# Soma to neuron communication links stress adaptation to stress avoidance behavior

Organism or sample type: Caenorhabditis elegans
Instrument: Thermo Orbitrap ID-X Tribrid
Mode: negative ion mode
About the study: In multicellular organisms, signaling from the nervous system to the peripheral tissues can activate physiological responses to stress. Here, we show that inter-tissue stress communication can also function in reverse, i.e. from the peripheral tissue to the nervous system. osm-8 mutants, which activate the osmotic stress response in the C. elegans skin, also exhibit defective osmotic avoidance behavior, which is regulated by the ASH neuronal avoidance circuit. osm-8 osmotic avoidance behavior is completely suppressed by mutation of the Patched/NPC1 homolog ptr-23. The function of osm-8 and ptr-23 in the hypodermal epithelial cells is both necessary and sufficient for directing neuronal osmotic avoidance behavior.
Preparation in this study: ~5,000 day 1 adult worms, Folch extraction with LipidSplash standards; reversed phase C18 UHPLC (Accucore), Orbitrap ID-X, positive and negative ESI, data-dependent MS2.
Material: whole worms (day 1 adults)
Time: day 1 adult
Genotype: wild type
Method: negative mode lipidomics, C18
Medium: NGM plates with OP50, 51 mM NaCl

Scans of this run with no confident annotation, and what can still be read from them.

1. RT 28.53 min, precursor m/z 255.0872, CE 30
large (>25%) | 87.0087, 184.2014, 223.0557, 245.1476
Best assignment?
Best ion formula, uncertain: C12H15O6-. The spectrum may be mixed.

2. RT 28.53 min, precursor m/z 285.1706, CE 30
large (>25%) | 59.0142 [C2H3O2-], 87.0085 [C3H3O3-], 121.0298 [C7H5O2-], 285.1719 [C15H25O5- precursor]
Identity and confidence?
Best ion formula, uncertain: C15H25O5-. Estimated probability 0.62. The spectrum may be mixed.

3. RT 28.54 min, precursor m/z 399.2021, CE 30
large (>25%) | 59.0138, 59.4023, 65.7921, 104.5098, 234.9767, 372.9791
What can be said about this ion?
Best ion formula, uncertain: C20H31O8-. Some main peaks are unassigned, so the spectrum may be mixed. The spectrum may be mixed.

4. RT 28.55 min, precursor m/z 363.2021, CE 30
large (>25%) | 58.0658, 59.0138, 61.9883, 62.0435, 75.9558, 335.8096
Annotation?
Best ion formula, uncertain: C17H31O8-. A better scan would help confirm this. Some main peaks are unassigned, so the spectrum may be mixed. The spectrum may be mixed.

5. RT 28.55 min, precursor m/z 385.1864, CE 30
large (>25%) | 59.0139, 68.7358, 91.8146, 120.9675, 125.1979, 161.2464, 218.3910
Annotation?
Composition C19H29O8-; not identified further. A better scan would help confirm this. Some main peaks are unassigned, so the spectrum may be mixed. The spectrum may be mixed.

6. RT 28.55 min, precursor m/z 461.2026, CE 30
large (>25%) | 59.0137 [C2H3O2-], 61.9884
medium (5-25%) | 99.0454 [C5H7O2-], 101.8509, 113.0614 [C6H9O2-], 174.8757, 374.9058, 447.5081
Identity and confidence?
Best ion formula, uncertain: C21H33O11-. A better scan would help confirm this. Estimated probability 0.88. The spectrum may be mixed.

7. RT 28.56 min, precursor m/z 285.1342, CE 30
large (>25%) | 59.0141 [C2H3O2-], 125.0595, 270.0319, 285.1362 [C14H21O6- precursor]
Which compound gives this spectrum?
Best ion formula, uncertain: C14H21O6-. A better scan would help confirm this. Estimated probability 0.90. The spectrum may be mixed.
Chance of each structure for C14H22O6 [M-H]-: 2-(3,7-dimethylocta-2,6-dienoxy)-3-hydroxybutanedioic acid, CC(C)=CCCC(C)=CCOC(C(=O)O)C(O)C(=O)O (15%); CC(C)=CCCC(C)=CCOC(=O)C(O)C(O)C(=O)O (5%); none of these (80%)

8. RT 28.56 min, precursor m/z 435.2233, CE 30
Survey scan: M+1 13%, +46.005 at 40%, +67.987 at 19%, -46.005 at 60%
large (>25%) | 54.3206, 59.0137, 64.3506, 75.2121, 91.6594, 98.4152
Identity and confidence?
Composition C20H35O10-; not identified further. A better scan would help confirm this. Some main peaks are unassigned, so the spectrum may be mixed.

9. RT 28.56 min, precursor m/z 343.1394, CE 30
large (>25%) | 58.3246, 59.0138 [C2H3O2-], 63.6231, 87.0088 [C3H3O3-], 220.0277, 256.5773
Best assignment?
Composition C16H23O8-; not identified further. A better scan would help confirm this. Estimated probability 0.96. The spectrum may be mixed.

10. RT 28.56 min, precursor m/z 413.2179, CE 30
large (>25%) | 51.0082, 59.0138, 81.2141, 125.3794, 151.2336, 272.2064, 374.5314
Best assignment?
Best ion formula, uncertain: C21H33O8-. Some main peaks are unassigned, so the spectrum may be mixed. The spectrum may be mixed.

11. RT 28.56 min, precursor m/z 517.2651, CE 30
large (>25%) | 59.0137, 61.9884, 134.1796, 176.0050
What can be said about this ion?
Best ion formula, uncertain: C25H41O11-. This ion alone may not settle the call. Some main peaks are unassigned, so the spectrum may be mixed. The spectrum may be mixed.

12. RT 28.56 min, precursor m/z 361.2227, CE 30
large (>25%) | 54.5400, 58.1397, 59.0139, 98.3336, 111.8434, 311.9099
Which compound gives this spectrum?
Composition C18H33O7-; not identified further. Some main peaks are unassigned, so the spectrum may be mixed. The spectrum may be mixed.

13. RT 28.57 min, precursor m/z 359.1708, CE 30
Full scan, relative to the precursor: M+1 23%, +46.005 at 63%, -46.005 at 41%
large (>25%) | 59.0137 [C2H3O2-]
medium (5-25%) | 101.2178, 180.2559, 292.0503
What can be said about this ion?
Composition C17H27O8-; not identified further. A better scan would help confirm this. Estimated probability 0.96.

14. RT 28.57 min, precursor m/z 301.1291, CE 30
large (>25%) | 59.0138 [C2H3O2-], 97.0656 [C6H9O-]
medium (5-25%) | 102.9339
What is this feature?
Best ion formula, uncertain: C14H21O7-. Estimated probability 0.71. The spectrum may be mixed.

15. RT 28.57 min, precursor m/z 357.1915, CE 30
large (>25%) | 57.2818, 59.0139 [C2H3O2-], 143.0715 [C7H11O3-]
What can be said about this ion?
Best ion formula, uncertain: C18H29O7-. Estimated probability 0.53. The spectrum may be mixed.
